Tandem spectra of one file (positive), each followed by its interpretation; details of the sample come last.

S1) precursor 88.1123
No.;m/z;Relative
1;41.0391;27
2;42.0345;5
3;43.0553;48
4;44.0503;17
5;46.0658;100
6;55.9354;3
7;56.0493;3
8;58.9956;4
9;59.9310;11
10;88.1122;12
Likely formula C5H13N ([M+H]+, ion C5H14N+). Class: Organonitrogen compounds.
Possible structures for C5H13N [M+H]+ (probability): 0.16 N-ethylpropan-1-amine, CCCNCC; 0.08 N,N-dimethylpropan-1-amine, CCCN(C)C; 0.04 N-ethylpropan-2-amine, CCNC(C)C; 0.03 methanidyl-methyl-propan-2-ylazanium, [CH2-][NH+](C)C(C)C; 0.69 not listed

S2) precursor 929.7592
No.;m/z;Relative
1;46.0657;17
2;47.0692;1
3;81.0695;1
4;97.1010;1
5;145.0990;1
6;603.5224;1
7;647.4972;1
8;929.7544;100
Small ions: 97.1010 C7H13+, 46.0657 C2H8N+.

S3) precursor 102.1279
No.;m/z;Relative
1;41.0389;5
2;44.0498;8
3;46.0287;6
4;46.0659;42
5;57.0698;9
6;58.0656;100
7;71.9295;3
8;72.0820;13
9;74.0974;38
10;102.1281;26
[M+H]+ of C6H15N, probably Triethylamine, CCN(CC)CC. Class: Organonitrogen compounds.
Possible structures for C6H15N [M+H]+ (probability): 0.80 Triethylamine, CCN(CC)CC; 0.20 not listed

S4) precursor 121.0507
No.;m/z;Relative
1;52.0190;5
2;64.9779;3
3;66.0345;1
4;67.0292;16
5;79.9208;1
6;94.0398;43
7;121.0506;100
[M+H]+ of C5H4N4, probably Purine, c1ncc2nc[nH]c2n1.
Possible structures for C5H4N4 [M+H]+ (probability): 0.85 Purine, c1ncc2nc[nH]c2n1; 0.15 not listed

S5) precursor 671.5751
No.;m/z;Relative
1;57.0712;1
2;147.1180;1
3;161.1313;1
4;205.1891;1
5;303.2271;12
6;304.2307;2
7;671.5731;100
Tentatively the lipid CE 18:2 (C45H76O2, [M+Na]+).

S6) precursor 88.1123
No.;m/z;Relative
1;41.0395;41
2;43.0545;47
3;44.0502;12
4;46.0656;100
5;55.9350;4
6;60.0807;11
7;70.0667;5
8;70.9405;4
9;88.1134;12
Likely formula C5H13N ([M+H]+, ion C5H14N+). Class: Organonitrogen compounds.
Possible structures for C5H13N [M+H]+ (probability): 0.16 N-ethylpropan-1-amine, CCCNCC; 0.08 N,N-dimethylpropan-1-amine, CCCN(C)C; 0.04 N-ethylpropan-2-amine, CCNC(C)C; 0.03 methanidyl-methyl-propan-2-ylazanium, [CH2-][NH+](C)C(C)C; 0.69 not listed

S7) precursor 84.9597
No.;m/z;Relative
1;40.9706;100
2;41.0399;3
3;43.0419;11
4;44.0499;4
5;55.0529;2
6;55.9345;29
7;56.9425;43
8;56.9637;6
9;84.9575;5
Likely inorganic or metal-containing ion.

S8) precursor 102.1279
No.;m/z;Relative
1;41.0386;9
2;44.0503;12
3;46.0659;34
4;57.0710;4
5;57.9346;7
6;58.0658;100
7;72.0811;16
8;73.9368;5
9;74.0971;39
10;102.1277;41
[M+H]+ of C6H15N, probably Triethylamine, CCN(CC)CC. Class: Organonitrogen compounds.
Possible structures for C6H15N [M+H]+ (probability): 0.80 Triethylamine, CCN(CC)CC; 0.20 not listed

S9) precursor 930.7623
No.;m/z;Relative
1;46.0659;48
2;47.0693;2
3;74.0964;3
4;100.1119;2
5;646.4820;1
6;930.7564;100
Small ions: 74.0964 C4H12N+, 46.0659 C2H8N+.

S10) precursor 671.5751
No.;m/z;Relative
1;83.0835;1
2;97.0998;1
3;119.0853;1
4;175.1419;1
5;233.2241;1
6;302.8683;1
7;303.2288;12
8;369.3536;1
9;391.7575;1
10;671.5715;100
Probably CE 20:5, C47H74O2, as [M+H]+.

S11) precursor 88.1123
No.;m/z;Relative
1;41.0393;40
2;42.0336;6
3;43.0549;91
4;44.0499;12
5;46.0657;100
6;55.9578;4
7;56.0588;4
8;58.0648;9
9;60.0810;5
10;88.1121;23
Likely formula C5H13N ([M+H]+, ion C5H14N+). Class: Organonitrogen compounds.
Possible structures for C5H13N [M+H]+ (probability): 0.16 N-ethylpropan-1-amine, CCCNCC; 0.08 N,N-dimethylpropan-1-amine, CCCN(C)C; 0.04 N-ethylpropan-2-amine, CCNC(C)C; 0.03 methanidyl-methyl-propan-2-ylazanium, [CH2-][NH+](C)C(C)C; 0.69 not listed

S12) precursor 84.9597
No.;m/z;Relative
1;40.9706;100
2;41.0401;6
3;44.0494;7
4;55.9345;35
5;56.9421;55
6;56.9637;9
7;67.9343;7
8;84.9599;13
Likely inorganic or metal-containing ion.

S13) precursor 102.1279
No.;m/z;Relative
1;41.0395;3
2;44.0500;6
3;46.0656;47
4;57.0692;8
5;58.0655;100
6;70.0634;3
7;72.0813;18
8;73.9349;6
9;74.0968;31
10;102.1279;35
[M+H]+ of C6H15N, probably Triethylamine, CCN(CC)CC. Class: Organonitrogen compounds.
Possible structures for C6H15N [M+H]+ (probability): 0.80 Triethylamine, CCN(CC)CC; 0.20 not listed

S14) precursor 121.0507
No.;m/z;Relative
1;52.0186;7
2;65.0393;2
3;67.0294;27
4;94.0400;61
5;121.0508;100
[M+H]+ of C5H4N4, probably Purine, c1ncc2nc[nH]c2n1.
Possible structures for C5H4N4 [M+H]+ (probability): 0.85 Purine, c1ncc2nc[nH]c2n1; 0.15 not listed

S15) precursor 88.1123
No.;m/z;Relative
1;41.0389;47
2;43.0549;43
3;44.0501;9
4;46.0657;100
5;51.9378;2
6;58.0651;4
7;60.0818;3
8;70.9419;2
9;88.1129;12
Likely formula C5H13N ([M+H]+, ion C5H14N+). Class: Organonitrogen compounds.
Possible structures for C5H13N [M+H]+ (probability): 0.16 N-ethylpropan-1-amine, CCCNCC; 0.08 N,N-dimethylpropan-1-amine, CCCN(C)C; 0.04 N-ethylpropan-2-amine, CCNC(C)C; 0.03 methanidyl-methyl-propan-2-ylazanium, [CH2-][NH+](C)C(C)C; 0.69 not listed

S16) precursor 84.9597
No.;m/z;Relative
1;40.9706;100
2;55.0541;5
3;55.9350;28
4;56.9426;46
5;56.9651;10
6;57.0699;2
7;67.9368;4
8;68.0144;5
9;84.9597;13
Likely inorganic or metal-containing ion.

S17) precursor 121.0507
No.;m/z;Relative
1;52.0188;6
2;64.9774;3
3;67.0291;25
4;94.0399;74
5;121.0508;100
[M+H]+ of C5H4N4, probably Purine, c1ncc2nc[nH]c2n1.
Possible structures for C5H4N4 [M+H]+ (probability): 0.86 Purine, c1ncc2nc[nH]c2n1; 0.14 not listed

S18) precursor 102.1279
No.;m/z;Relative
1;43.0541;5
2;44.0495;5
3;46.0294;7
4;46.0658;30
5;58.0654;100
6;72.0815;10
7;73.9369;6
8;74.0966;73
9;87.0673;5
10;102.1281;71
[M+H]+ of C6H15N, probably Triethylamine, CCN(CC)CC. Class: Organonitrogen compounds.
Possible structures for C6H15N [M+H]+ (probability): 0.80 Triethylamine, CCN(CC)CC; 0.20 not listed

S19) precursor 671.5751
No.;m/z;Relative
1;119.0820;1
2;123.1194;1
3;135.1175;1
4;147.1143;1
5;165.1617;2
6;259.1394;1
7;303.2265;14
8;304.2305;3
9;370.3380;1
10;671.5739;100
Tentatively the lipid CE 18:2 (C45H76O2, [M+Na]+).

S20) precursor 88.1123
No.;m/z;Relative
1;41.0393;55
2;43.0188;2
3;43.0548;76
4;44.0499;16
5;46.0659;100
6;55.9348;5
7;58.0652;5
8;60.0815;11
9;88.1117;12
Likely formula C5H13N ([M+H]+, ion C5H14N+). Class: Organonitrogen compounds.
Possible structures for C5H13N [M+H]+ (probability): 0.16 N-ethylpropan-1-amine, CCCNCC; 0.08 N,N-dimethylpropan-1-amine, CCCN(C)C; 0.04 N-ethylpropan-2-amine, CCNC(C)C; 0.03 methanidyl-methyl-propan-2-ylazanium, [CH2-][NH+](C)C(C)C; 0.69 not listed

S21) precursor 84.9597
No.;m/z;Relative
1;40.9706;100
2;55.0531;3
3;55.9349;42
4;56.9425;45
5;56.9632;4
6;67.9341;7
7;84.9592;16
Likely inorganic or metal-containing ion.

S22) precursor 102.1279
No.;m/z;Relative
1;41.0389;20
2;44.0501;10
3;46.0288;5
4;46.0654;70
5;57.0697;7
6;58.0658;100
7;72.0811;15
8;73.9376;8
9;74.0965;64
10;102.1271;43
[M+H]+ of C6H15N, probably Triethylamine, CCN(CC)CC. Class: Organonitrogen compounds.
Possible structures for C6H15N [M+H]+ (probability): 0.80 Triethylamine, CCN(CC)CC; 0.20 not listed

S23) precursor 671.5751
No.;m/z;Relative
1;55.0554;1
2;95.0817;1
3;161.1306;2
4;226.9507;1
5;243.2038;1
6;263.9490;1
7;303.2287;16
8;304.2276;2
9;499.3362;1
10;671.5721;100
Tentatively the lipid CE 18:2 (C45H76O2, [M+Na]+).

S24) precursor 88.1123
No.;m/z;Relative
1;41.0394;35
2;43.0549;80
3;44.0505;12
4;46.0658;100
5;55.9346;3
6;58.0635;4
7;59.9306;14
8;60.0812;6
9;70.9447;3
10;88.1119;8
Likely formula C5H13N ([M+H]+, ion C5H14N+). Class: Organonitrogen compounds.
Possible structures for C5H13N [M+H]+ (probability): 0.16 N-ethylpropan-1-amine, CCCNCC; 0.08 N,N-dimethylpropan-1-amine, CCCN(C)C; 0.04 N-ethylpropan-2-amine, CCNC(C)C; 0.03 methanidyl-methyl-propan-2-ylazanium, [CH2-][NH+](C)C(C)C; 0.69 not listed

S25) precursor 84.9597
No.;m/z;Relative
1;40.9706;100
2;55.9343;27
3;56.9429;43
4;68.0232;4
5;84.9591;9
Likely inorganic or metal-containing ion.

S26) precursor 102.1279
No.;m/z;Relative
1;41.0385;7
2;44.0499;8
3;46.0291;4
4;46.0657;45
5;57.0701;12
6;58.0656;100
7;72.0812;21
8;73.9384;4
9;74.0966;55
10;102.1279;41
[M+H]+ of C6H15N, probably Triethylamine, CCN(CC)CC. Class: Organonitrogen compounds.
Possible structures for C6H15N [M+H]+ (probability): 0.80 Triethylamine, CCN(CC)CC; 0.20 not listed

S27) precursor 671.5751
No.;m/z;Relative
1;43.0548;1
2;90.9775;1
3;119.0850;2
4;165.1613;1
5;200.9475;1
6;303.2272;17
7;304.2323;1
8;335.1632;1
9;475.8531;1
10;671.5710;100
Tentatively the lipid CE 18:2 (C45H76O2, [M+Na]+).

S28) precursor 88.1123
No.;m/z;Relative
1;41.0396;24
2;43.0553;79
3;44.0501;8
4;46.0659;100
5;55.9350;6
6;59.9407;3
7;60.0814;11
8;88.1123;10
Likely formula C5H13N ([M+H]+, ion C5H14N+). Class: Organonitrogen compounds.
Possible structures for C5H13N [M+H]+ (probability): 0.16 N-ethylpropan-1-amine, CCCNCC; 0.08 N,N-dimethylpropan-1-amine, CCCN(C)C; 0.04 N-ethylpropan-2-amine, CCNC(C)C; 0.03 methanidyl-methyl-propan-2-ylazanium, [CH2-][NH+](C)C(C)C; 0.69 not listed

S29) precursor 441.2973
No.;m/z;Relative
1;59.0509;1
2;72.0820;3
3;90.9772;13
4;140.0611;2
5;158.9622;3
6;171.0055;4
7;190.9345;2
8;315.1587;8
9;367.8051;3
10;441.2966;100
Ion formula C26H42NaO4+; adduct and structure open. A better scan would help confirm this.

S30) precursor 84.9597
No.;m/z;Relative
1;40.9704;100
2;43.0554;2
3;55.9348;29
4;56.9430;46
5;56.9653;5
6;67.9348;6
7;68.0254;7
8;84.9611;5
Likely inorganic or metal-containing ion.

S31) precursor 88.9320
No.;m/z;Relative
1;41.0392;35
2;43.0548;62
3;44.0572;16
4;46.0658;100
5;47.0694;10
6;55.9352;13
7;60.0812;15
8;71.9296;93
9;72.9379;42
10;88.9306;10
Reads as iron adduct ion (FeHO2+).

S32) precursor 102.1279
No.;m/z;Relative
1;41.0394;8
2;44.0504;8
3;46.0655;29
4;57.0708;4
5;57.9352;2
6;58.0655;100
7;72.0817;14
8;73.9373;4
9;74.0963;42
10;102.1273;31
[M+H]+ of C6H15N, probably Triethylamine, CCN(CC)CC. Class: Organonitrogen compounds.
Possible structures for C6H15N [M+H]+ (probability): 0.80 Triethylamine, CCN(CC)CC; 0.20 not listed

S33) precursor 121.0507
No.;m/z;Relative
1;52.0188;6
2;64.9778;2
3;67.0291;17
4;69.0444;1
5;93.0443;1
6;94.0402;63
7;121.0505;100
[M+H]+ of C5H4N4, probably Purine, c1ncc2nc[nH]c2n1.
Possible structures for C5H4N4 [M+H]+ (probability): 0.85 Purine, c1ncc2nc[nH]c2n1; 0.15 not listed

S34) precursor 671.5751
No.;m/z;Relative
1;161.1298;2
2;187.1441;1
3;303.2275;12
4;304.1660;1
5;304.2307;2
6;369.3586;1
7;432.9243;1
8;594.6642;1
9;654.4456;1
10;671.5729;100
Tentatively the lipid CE 18:2 (C45H76O2, [M+Na]+). A better scan would help confirm this.

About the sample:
Source: Homo sapiens
Mass spectrometer: 6545 Q-TOF LC/MS
Study: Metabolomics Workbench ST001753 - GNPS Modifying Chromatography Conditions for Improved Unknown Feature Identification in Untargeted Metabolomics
